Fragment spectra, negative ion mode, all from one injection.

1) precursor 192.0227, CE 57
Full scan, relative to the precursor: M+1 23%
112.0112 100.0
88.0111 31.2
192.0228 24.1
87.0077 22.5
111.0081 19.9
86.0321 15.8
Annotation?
Ion formula probably C6H7O7-. The selected precursor is its M+1 isotope peak. Elutes at 3.6 min.

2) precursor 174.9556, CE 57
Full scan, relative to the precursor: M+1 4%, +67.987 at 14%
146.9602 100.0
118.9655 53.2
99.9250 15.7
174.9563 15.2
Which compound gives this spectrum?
Reads as calcium adduct ion (CaC3H3O6-). Elutes at 3.6 min.

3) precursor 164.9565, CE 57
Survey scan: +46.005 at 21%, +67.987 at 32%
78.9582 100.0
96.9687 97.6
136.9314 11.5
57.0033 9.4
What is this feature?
Ion formula probably C2H3ClNaO5-. Another ion of the same compound would help confirm this. Elutes at 3.6 min.
Peak formulas, by exact mass: 78.9582 = CClO2- (CH3NaO3 lost); 96.9687 = CH2ClO3- (CHNaO2 lost)

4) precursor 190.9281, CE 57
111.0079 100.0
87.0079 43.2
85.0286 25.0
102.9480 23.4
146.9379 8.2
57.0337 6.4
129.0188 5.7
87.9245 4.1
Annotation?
Likely inorganic or metal-containing ion. A better scan would help confirm this. The spectrum may be mixed. Elutes at 3.6 min.

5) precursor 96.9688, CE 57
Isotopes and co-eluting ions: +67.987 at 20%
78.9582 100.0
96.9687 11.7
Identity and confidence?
Ion formula probably CH2ClO3-. A better scan would help confirm this. Elutes at 3.6 min.
Peak formulas, by exact mass: 78.9582 = CClO2- (H2O lost); 96.9687 = precursor

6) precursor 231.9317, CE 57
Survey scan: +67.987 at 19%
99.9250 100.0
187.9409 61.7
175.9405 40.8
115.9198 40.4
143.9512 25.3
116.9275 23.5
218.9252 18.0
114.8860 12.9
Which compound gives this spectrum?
Likely inorganic or metal-containing ion. Elutes at 3.6 min.

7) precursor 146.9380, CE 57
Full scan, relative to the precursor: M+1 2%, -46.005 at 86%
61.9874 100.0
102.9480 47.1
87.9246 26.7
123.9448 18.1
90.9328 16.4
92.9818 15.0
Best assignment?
Likely inorganic or metal-containing ion. Elutes at 3.6 min.

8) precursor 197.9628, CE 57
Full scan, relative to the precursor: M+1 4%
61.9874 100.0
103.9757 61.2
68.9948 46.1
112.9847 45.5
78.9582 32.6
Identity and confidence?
Reads as salt cluster ion (C2NO5F3Na-). Elutes at 3.6 min.

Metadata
Mass spectrometer: Thermo Q Exactive HF hybrid Orbitrap
Preparation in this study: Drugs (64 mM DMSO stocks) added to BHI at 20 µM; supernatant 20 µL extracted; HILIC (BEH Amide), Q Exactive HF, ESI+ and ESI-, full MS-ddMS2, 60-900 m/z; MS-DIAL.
Sample: treatment: Mirtazapine; medium: Brain Heart Infusion; dose: 20 µM; run type: medium control; material: bacterial growth medium
Data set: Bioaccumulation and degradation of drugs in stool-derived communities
